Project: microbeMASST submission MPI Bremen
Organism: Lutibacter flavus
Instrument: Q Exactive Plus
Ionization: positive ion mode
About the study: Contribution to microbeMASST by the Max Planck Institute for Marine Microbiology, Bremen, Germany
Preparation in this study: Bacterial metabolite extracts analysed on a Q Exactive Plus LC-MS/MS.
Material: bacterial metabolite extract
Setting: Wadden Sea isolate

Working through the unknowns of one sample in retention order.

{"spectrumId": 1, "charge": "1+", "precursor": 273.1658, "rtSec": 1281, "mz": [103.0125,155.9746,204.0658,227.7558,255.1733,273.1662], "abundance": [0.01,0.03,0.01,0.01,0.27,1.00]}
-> Composition C12H26NaO5+; not identified further. Another ion of the same compound would help confirm this.

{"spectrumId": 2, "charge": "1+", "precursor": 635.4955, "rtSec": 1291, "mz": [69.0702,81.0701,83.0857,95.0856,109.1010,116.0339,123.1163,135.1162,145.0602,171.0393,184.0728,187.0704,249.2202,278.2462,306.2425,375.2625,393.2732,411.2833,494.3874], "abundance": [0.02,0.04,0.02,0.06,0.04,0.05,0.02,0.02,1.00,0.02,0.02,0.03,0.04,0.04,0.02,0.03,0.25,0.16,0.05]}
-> Tentative composition C37H67N2O6+. Estimated probability 0.68.
Candidates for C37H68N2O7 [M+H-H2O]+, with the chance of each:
  CC(C)CCCCCCCC=CCCC(=O)OC(CCCCCCCCCCCC(C)C)CC(=O)NCC(=O)NC(CO)C(=O)O: 0.25
  CCCCCCCC=CC(CCCCCCC(=O)NCC(=O)NC(CO)C(=O)O)OC(=O)CCCCCCCCCCCCCC: 0.07
  none of these: 0.68
Annotated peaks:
  81.0701 C6H9+
  95.0856 C7H11+
  109.1010 C8H13+
  116.0339 C4H6NO3+
  145.0602 C5H9N2O3+
  393.2732 C22H37N2O4+
  411.2833 C22H39N2O5+

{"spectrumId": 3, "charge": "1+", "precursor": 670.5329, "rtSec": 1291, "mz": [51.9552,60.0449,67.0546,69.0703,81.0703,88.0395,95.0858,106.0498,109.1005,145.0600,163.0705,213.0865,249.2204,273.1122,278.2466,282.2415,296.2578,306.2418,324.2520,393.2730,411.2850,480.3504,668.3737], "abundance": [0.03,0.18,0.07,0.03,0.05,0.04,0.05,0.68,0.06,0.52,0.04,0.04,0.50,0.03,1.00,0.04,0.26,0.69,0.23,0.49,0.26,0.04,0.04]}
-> C37H72N3O7+; most likely C37H68N2O7 as [M+NH4]+. No structure assigned. Estimated probability 0.99.
Candidates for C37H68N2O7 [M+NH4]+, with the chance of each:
  CCCCCCCC=CC(CCCCCCC(=O)NCC(=O)NC(CO)C(=O)O)OC(=O)CCCCCCCCCCCCCC: 0.30
  CC(C)CCCCCCCC=CCCC(CC(=O)NCC(=O)NC(CO)C(=O)O)OC(=O)CCCCCCCCCCCC(C)C (in silico): 0.03
  none of these: 0.67
Annotated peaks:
  60.0449 C2H6NO+
  67.0546 C5H7+
  81.0703 C6H9+
  95.0858 C7H11+
  106.0498 C3H8NO3+
  109.1005 C8H13+
  145.0600 C5H9N2O3+
  163.0705 C5H11N2O4+
  249.2204 C17H29O+
  278.2466 C18H32NO+
  296.2578 C18H34NO2+
  306.2418 C19H32NO2+
  324.2520 C19H34NO3+
  411.2850 C22H39N2O5+

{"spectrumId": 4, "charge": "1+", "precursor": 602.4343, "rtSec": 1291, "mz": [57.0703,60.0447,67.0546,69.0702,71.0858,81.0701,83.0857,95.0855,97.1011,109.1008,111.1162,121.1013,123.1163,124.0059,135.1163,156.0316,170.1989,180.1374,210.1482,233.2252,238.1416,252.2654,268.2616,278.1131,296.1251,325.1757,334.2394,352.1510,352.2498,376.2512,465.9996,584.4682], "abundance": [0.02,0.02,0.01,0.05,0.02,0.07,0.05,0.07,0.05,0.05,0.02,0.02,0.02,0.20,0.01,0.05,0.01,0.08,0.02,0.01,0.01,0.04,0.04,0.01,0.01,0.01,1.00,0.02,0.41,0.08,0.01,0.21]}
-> Low-mass fragments fit 109.1008 C8H13+, 97.1011 C7H13+, 95.0855 C7H11+, 81.0701 C6H9+.

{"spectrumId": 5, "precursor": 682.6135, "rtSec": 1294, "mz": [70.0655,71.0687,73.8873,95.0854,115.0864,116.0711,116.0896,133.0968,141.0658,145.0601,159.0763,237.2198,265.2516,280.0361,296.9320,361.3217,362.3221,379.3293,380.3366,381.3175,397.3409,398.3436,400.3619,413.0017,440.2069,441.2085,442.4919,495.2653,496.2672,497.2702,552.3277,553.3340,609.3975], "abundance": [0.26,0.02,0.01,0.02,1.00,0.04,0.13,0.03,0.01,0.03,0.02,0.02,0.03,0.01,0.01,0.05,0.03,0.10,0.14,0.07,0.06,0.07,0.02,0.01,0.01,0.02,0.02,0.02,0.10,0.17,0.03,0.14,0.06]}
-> [M+H]+ of C41H80N2O5; a weak lead is 5-amino-2-(9-tridecanoyloxytricosanoylamino)pentanoic acid, CCCCCCCCCCCCCCC(CCCCCCCC(=O)NC(CCCN)C(=O)O)OC(=O)CCCCCCCCCCCC or something close to it. What was isolated is the M+1 isotope of that ion. Estimated probability 0.52.

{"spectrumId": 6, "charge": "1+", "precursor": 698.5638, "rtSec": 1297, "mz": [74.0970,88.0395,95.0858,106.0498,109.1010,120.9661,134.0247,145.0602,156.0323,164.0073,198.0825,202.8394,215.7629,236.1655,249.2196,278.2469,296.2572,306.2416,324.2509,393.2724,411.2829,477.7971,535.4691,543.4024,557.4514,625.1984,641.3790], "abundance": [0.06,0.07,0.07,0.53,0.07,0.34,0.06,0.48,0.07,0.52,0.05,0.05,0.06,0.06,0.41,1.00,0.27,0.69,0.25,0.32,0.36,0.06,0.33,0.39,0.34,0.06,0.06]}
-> Low-mass fragments fit 145.0602 C5H9N2O3+, 109.1010 C8H13+, 106.0498 C3H8NO3+, 95.0858 C7H11+, 88.0395 C3H6NO2+, 74.0970 C4H12N+.

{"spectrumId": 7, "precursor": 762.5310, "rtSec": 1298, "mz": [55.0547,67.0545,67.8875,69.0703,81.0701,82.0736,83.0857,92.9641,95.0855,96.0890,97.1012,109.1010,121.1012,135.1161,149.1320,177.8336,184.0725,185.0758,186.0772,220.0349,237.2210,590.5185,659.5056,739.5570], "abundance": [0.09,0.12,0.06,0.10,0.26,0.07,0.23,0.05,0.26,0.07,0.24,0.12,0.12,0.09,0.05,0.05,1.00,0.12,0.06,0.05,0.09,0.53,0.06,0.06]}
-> Low-mass fragments fit 135.1161 C10H15+, 121.1012 C9H13+, 109.1010 C8H13+, 97.1012 C7H13+, 95.0855 C7H11+, 83.0857 C6H11+, 81.0701 C6H9+, 69.0703 C5H9+, 67.0545 C5H7+, 55.0547 C4H7+.

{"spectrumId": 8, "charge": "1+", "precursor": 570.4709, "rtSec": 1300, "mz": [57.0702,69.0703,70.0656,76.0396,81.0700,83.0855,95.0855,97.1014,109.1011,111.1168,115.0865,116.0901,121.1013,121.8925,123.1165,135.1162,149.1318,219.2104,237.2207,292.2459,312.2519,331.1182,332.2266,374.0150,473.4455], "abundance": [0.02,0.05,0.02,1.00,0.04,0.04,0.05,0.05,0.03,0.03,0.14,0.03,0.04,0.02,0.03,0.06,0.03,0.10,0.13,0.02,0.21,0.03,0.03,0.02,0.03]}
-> C33H64NO6+; most likely C33H63NO6 as [M+H]+. No structure assigned. Likely class: Carboxylic acids and derivatives. Estimated probability 0.78.
Annotated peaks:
  69.0703 C5H9+
  76.0396 C2H6NO2+
  95.0855 C7H11+
  97.1014 C7H13+
  121.1013 C9H13+
  135.1162 C10H15+
  219.2104 C16H27+
  237.2207 C16H29O+
  312.2519 C18H34NO3+

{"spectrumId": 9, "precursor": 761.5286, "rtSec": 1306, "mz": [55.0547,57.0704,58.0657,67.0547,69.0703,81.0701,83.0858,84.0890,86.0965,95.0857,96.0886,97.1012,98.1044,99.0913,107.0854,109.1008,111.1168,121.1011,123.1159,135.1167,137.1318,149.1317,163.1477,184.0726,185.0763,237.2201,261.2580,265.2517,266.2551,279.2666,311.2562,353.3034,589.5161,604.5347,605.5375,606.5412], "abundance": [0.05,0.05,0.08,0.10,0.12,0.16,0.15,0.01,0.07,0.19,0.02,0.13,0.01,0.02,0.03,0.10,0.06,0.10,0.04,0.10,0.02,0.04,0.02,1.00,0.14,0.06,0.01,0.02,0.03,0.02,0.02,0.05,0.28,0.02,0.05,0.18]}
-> Low-mass fragments fit 135.1167 C10H15+, 121.1011 C9H13+, 111.1168 C8H15+, 109.1008 C8H13+, 97.1012 C7H13+, 95.0857 C7H11+, 86.0965 C5H12N+, 83.0858 C6H11+, 81.0701 C6H9+, 69.0703 C5H9+, 67.0547 C5H7+, 58.0657 C3H8N+, 55.0547 C4H7+.

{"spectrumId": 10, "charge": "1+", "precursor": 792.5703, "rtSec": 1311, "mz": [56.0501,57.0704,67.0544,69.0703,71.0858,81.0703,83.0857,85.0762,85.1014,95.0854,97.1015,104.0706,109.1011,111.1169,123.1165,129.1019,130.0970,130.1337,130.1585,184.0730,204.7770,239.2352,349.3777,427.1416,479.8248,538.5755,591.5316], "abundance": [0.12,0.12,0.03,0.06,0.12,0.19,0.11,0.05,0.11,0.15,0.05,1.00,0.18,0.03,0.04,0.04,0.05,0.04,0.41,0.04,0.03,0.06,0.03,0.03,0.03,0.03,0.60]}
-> Tentative composition C42H83NO10P+. Estimated probability 0.51.
Annotated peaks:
  56.0501 C3H6N+
  57.0704 C4H9+
  69.0703 C5H9+
  71.0858 C5H11+
  81.0703 C6H9+
  83.0857 C6H11+
  85.1014 C6H13+
  95.0854 C7H11+
  97.1015 C7H13+
  104.0706 C4H10NO2+
  109.1011 C8H13+
  130.1585 C8H20N+
  591.5316 C38H71O4+

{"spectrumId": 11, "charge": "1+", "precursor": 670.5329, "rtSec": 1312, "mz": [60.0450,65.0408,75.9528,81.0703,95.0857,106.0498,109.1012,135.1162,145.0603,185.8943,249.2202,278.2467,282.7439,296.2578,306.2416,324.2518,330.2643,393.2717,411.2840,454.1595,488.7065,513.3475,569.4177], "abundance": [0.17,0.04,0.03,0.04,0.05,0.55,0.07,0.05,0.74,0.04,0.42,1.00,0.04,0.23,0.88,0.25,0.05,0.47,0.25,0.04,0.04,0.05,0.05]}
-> C37H72N3O7+; most likely C37H68N2O7 as [M+NH4]+. No structure assigned. Likely class: Carboxylic acids and derivatives. Estimated probability 0.99.
Candidates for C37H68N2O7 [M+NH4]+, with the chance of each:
  CCCCCCCC=CC(CCCCCCC(=O)NCC(=O)NC(CO)C(=O)O)OC(=O)CCCCCCCCCCCCCC: 0.30
  CC(C)CCCCCCCC=CCCC(CC(=O)NCC(=O)NC(CO)C(=O)O)OC(=O)CCCCCCCCCCCC(C)C (in silico): 0.03
  none of these: 0.67
Annotated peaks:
  60.0450 C2H6NO+
  81.0703 C6H9+
  95.0857 C7H11+
  106.0498 C3H8NO3+
  109.1012 C8H13+
  135.1162 C10H15+
  145.0603 C5H9N2O3+
  249.2202 C17H29O+
  278.2467 C18H32NO+
  296.2578 C18H34NO2+
  306.2416 C19H32NO2+
  324.2518 C19H34NO3+
  330.2643 C18H36NO4+
  411.2840 C22H39N2O5+

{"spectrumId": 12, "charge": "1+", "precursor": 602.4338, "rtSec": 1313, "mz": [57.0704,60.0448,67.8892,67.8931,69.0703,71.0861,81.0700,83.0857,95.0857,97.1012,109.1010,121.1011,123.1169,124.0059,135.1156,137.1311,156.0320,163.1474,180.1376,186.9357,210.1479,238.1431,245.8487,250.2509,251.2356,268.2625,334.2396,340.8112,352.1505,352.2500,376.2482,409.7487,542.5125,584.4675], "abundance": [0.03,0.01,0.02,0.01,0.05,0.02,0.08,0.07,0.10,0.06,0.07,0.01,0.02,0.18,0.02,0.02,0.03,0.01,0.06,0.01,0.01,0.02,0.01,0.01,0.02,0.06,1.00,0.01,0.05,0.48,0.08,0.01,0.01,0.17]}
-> Low-mass fragments fit 109.1010 C8H13+, 97.1012 C7H13+, 95.0857 C7H11+, 83.0857 C6H11+, 81.0700 C6H9+, 69.0703 C5H9+.

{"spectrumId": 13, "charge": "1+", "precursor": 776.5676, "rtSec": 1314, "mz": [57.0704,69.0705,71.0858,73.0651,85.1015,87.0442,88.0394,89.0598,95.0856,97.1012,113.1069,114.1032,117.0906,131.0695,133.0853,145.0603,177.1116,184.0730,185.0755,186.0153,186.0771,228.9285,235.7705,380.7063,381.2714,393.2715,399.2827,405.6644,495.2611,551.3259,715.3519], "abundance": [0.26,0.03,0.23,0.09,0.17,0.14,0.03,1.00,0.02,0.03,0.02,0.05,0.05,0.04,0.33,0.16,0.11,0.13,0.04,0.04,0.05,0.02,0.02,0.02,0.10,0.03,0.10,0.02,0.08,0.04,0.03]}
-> C38H82NO14+; most likely C38H78O14 as [M+NH4]+. No structure assigned. Estimated probability 0.89.
Candidates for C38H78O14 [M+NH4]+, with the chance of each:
  CCCCCCCCCCCCOCCOCCOCCOCCOCCOCCOCCOCCOCCOCCOCCOCCOCCO: 0.47
  none of these: 0.53
Annotated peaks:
  57.0704 C4H9+
  71.0858 C5H11+
  73.0651 C4H9O+
  85.1015 C6H13+
  87.0442 C4H7O2+
  89.0598 C4H9O2+
  117.0906 C6H13O2+
  133.0853 C6H13O3+
  177.1116 C8H17O4+
  184.0730 C9H12O4+•

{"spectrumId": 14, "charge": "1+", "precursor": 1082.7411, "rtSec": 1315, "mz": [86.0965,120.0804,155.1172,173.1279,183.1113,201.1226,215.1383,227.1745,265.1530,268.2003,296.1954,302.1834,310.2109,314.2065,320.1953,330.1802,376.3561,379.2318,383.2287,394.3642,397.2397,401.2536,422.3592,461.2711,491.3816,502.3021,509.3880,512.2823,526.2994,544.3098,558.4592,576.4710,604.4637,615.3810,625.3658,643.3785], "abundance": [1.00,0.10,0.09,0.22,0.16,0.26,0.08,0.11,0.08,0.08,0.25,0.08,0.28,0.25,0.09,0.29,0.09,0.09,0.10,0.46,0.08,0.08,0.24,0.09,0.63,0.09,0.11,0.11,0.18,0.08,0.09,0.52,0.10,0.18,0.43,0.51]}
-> Low-mass fragments fit 173.1279 C8H17N2O2+, 120.0804 C8H10N+, 86.0965 C5H12N+.

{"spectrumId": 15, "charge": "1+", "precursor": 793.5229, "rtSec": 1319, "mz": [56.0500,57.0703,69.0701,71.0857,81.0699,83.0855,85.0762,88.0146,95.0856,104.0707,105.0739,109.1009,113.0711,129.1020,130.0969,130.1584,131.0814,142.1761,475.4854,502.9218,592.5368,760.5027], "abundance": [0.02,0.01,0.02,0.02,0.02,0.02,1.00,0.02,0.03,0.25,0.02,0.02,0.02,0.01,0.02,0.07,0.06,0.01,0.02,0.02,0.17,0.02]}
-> Low-mass fragments fit 131.0814 C5H11N2O2+, 130.1584 C8H20N+, 104.0707 C4H10NO2+, 85.0762 C4H9N2+.

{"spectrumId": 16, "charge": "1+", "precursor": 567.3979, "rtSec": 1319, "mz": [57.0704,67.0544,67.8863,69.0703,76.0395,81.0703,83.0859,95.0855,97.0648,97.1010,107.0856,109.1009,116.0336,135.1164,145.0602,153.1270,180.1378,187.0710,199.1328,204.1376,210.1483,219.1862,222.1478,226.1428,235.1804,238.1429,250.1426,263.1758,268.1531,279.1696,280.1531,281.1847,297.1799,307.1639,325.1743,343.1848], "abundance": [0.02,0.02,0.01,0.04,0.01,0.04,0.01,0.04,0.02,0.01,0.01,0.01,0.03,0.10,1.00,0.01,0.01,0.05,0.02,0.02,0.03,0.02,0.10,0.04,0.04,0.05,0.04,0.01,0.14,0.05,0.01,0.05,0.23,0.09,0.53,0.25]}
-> Tentative composition C31H55N2O7+. Estimated probability 0.81.
Annotated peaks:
  95.0855 C7H11+
  135.1164 C10H15+
  145.0602 C5H9N2O3+
  187.0710 C7H11N2O4+
  222.1478 C13H20NO2+
  235.1804 C14H23N2O+
  238.1429 C13H20NO3+
  268.1531 C14H22NO4+
  279.1696 C15H23N2O3+
  281.1847 C15H25N2O3+
  297.1799 C15H25N2O4+
  307.1639 C16H23N2O4+
  325.1743 C16H25N2O5+
  343.1848 C16H27N2O6+
